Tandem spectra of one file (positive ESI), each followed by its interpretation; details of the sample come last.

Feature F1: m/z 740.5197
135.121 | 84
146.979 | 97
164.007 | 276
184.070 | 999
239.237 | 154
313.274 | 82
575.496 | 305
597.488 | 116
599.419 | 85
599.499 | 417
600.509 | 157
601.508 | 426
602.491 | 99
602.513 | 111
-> Best ion formula, uncertain: C41H75NO8P+. Likely class: Glycerophospholipids. (p = 0.80). Elutes at 615 s.
Peak assignments: 239.237 C16H31O+; 313.274 C19H37O3+; 599.499 C39H67O4+ loss of C2H8NO4P; 600.509 C35H71NO4P+ loss of C6H4O4

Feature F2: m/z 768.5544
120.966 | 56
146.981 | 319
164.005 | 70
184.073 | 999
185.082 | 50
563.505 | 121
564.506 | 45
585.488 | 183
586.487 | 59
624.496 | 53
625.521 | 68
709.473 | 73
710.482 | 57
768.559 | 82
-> Best ion formula, uncertain: C43H79NO8P+. Likely class: Glycerophospholipids. (p = 0.52). Elutes at 699 s.
Peak assignments: 185.082 C9H13O4+; 563.505 C36H67O4+; 585.488 C38H65O4+ loss of C5H14NO4P; 709.473 C40H70O8P+ loss of C3H9N; 710.482 C39H69NO8P+ loss of C4H10; 768.559 precursor

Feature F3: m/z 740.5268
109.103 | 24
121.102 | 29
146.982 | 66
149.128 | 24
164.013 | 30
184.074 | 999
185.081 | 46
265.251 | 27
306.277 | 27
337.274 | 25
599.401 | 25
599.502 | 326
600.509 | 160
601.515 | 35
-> The ion is C41H75NO8P+. Likely class: Glycerophospholipids. This scan alone may not settle the call. (p = 0.93). Elutes at 542 s.
Peak assignments: 146.982 C4H4O4P+; 185.081 C9H13O4+; 599.502 C39H67O4+ loss of C2H8NO4P; 600.509 C35H71NO4P+ loss of C6H4O4

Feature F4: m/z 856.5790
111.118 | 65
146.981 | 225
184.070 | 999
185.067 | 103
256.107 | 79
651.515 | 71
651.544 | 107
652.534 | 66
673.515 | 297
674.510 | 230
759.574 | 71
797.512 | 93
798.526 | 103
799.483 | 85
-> The ion is C50H83NO8P+. This scan alone may not settle the call. Elutes at 661 s.

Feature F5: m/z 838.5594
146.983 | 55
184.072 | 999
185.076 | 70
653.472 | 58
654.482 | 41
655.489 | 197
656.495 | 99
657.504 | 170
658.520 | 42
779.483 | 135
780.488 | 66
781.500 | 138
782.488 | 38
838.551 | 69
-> Best ion formula, uncertain: C46H81NO10P+. Likely class: Glycerophospholipids. (p = 0.78). Elutes at 460 s.
Peak assignments: 146.983 C4H4O4P+; 779.483 C43H72O10P+ loss of C3H9N; 781.500 C43H74O10P+ loss of C3H7N

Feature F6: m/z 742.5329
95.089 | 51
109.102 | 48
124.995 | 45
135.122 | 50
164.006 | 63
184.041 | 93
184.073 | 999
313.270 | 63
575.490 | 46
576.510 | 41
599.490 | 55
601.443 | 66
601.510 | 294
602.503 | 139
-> Best ion formula, uncertain: C41H77NO8P+. Likely class: Glycerophospholipids. (p = 0.84). Elutes at 647 s.
Peak assignments: 109.102 C8H13+; 184.041 C11H6NO2+; 313.270 C19H37O3+

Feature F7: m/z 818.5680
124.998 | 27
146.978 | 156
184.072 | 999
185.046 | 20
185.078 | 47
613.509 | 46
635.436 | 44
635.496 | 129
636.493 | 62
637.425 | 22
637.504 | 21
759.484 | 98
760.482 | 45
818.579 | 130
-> Best ion formula, uncertain: C45H82NNaO8P+. Likely class: Glycerophospholipids. This scan alone may not settle the call. (p = 0.90). Elutes at 667 s.
Peak assignments: 759.484 C42H73NaO8P+ loss of C3H9N; 760.482 C41H72NNaO8P+ loss of C4H10

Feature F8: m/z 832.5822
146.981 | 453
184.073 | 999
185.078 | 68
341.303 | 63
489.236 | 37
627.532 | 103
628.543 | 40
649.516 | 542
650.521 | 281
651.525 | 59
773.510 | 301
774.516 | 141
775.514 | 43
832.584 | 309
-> Best ion formula, uncertain: C46H84NNaO8P+. Likely class: Glycerophospholipids. (p = 0.61). Elutes at 518 s.
Peak assignments: 146.981 C2H5NaO4P+; 341.303 C21H41O3+; 773.510 C43H75NaO8P+ loss of C3H9N; 832.584 precursor

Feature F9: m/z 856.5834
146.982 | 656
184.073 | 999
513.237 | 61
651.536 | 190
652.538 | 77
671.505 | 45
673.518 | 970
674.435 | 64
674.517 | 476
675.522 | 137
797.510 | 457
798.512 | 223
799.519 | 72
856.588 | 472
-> The ion is C48H84NNaO8P+. Likely class: Glycerophospholipids. This scan alone may not settle the call. (p = 0.94). Elutes at 480 s.
Peak assignments: 513.237 C27H39NaO6P+; 797.510 C45H75NaO8P+ loss of C3H9N; 799.519 C45H77NaO8P+ loss of C3H7N; 856.588 precursor

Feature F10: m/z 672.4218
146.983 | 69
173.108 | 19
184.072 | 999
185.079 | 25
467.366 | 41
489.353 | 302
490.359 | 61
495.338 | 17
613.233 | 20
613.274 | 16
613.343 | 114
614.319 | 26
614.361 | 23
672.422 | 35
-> Best ion formula, uncertain: C33H64NNaO9P+. (p = 0.63). Elutes at 409 s.
Peak assignments: 613.343 C30H55NaO9P+ loss of C3H9N

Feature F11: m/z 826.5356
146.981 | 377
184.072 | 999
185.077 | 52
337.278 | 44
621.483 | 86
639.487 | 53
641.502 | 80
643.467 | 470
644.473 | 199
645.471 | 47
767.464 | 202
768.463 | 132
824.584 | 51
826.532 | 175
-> The ion is C46H78NNaO8P+. Likely class: Glycerophospholipids. This scan alone may not settle the call. (p = 0.96). Elutes at 510 s.
Peak assignments: 146.981 C2H5NaO4P+; 767.464 C43H69NaO8P+ loss of C3H9N; 768.463 C42H68NNaO8P+ loss of C4H10; 826.532 precursor

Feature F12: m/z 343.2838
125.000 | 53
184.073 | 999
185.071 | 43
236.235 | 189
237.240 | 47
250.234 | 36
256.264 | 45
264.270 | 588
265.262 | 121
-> Candidate ion formulas, none certain: C21H35N4+ 0.13. Elutes at 521 s.

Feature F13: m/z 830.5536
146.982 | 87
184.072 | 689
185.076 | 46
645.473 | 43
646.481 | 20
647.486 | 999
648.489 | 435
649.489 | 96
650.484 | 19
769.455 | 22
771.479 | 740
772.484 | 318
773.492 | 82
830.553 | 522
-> Likely the lipid PC 34:1;O3 (C42H82NO11P, [M+Na]+). (p = 0.81). Elutes at 404 s.
Peak assignments: 146.982 C2H5NaO4P+; 771.479 C39H73NaO11P+ loss of C3H9N; 773.492 C39H75NaO11P+ loss of C3H7N; 830.553 precursor

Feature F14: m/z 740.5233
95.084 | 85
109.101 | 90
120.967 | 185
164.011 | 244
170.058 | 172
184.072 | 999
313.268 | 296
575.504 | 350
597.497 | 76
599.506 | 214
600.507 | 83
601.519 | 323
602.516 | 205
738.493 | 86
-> Best ion formula, uncertain: C41H75NO8P+. Likely class: Glycerophospholipids. (p = 0.82). Elutes at 616 s.
Peak assignments: 95.084 C7H11+; 109.101 C8H13+; 120.967 C2H2O4P+; 575.504 C37H67O4+ loss of C4H8NO4P; 597.497 C36H70O4P+ loss of C5H5NO4; 599.506 C39H67O4+ loss of C2H8NO4P; 601.519 C39H69O4+ loss of C2H6NO4P; 602.516 C38H68NO4+ loss of C3H7O4P

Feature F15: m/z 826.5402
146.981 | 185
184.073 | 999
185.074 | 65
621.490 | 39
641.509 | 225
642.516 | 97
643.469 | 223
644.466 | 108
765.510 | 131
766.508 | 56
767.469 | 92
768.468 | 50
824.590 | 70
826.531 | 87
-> Best ion formula, uncertain: C46H78NNaO8P+. Likely class: Glycerophospholipids. This scan alone may not settle the call. (p = 0.85). Elutes at 514 s.
Peak assignments: 146.981 C2H5NaO4P+; 766.508 C44H74NNaO6P+ loss of C2H4O2; 767.469 C43H69NaO8P+ loss of C3H9N; 826.531 precursor

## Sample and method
Source given for the study: animalia
Mass spectrometer: maXis
Preparation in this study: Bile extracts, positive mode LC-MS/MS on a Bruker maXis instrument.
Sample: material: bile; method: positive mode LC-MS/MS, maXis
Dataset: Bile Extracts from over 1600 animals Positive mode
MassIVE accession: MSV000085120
